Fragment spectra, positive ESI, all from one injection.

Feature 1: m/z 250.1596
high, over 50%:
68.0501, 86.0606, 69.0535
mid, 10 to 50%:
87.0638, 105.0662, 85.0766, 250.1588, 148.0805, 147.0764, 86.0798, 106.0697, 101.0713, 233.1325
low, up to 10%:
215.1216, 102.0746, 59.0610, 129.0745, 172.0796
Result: [M+H]+ of C9H20N4O4, probably Negamycin, CN(CC(=O)O)NC(=O)CC(N)CC(O)CN. Class: Carboxylic acids and derivatives. The selected precursor is its M+1 isotope peak. Confidence 0.78. RT = 0.5 min

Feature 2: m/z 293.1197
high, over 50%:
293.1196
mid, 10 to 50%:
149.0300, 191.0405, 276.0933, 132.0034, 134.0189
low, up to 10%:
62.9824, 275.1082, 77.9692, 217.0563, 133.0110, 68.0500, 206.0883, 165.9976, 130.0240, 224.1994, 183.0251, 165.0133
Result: Losses from the precursor: NH3 to 276.0933, H2O to 275.1082. Low-mass fragments fit 68.0500 C4H6N+. Tentative formulas, best first: C11H22ClN4OS+ (score 0.08, explains 64%). RT = 0.5 min

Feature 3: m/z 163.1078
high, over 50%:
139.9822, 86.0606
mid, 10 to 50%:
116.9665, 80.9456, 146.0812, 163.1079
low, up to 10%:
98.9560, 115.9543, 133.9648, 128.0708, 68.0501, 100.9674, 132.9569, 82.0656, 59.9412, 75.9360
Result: Likely formula C6H14N2O3 ([M+H]+, ion C6H15N2O3+). Much of the strong signal is not assigned to this ion. RT = 0.6 min

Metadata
Mass spectrometer: Q Exactive HF
Preparation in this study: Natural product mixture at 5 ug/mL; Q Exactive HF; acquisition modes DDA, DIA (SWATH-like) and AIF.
Sample metadata: material: mixture of natural product standards; run type: standard; dose: 5 ug/mL; method: data-dependent acquisition (DDA), Q Exactive HF
Dataset: DDA, DIA and AIF comparison of a mixture of Natural Products.
Repository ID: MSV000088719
